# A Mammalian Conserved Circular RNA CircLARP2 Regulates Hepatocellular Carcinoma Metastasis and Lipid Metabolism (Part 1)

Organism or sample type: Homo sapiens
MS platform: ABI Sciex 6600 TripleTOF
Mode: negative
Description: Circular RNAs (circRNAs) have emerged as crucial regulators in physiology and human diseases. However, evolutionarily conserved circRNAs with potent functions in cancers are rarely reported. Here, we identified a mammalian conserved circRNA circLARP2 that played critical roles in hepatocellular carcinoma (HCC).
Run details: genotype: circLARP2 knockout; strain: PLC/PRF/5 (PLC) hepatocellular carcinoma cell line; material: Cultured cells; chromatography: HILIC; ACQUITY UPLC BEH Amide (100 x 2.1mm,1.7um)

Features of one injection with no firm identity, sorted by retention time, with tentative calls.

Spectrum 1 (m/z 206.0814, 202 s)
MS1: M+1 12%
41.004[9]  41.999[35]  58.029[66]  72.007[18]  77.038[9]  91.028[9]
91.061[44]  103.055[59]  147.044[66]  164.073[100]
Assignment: Ion C11H12NO3-, likely [M-H]- of C11H13NO3; structure open. Some main peaks are unassigned, so the spectrum may be mixed.

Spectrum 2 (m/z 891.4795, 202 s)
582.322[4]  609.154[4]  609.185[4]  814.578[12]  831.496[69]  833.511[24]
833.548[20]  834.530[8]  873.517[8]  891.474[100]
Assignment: Ion formula probably C45H77ClO13P-. This ion alone may not settle the call. The spectrum may be mixed.

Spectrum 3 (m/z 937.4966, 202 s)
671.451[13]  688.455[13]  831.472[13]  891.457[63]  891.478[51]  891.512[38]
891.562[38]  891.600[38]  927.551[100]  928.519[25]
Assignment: Neutral losses: C2H6O to 891.457.

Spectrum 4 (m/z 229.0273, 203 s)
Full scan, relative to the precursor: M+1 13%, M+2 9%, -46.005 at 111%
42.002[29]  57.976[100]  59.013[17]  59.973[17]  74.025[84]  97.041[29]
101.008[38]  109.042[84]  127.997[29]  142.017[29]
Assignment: Ion formula probably C8H9N2O4S-. A better scan would help confirm this. Estimated probability 0.86.
Assigned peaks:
  57.976 CNS-
  59.013 C2H3O2-
  74.025 C2H4NO2-
  97.041 C4H5N2O-
  109.042 C5H5N2O-

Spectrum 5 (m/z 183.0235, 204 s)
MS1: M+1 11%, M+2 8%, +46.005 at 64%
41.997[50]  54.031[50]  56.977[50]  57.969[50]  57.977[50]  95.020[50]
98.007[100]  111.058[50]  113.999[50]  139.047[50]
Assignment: Ion formula probably C7H7N2O2S-. This ion alone may not settle the call. Some main peaks are unassigned, so the spectrum may be mixed.

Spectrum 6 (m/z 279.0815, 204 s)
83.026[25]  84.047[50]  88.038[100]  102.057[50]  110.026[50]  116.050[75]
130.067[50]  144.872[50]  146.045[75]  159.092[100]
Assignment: Small ions: 130.067 C9H8N-, 110.026 C5H4NO2-, 102.057 C4H8NO2-, 83.026 C3H3N2O-. The spectrum may be mixed.

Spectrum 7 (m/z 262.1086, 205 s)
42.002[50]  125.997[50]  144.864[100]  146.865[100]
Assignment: Ion formula probably C14H16NO4-. Some main peaks are unassigned, so the spectrum may be mixed.

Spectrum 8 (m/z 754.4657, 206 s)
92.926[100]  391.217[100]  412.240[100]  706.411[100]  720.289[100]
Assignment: The ion is C38H70NNaO10P-. This ion alone may not settle the call. Estimated probability 0.92. The spectrum may be mixed.
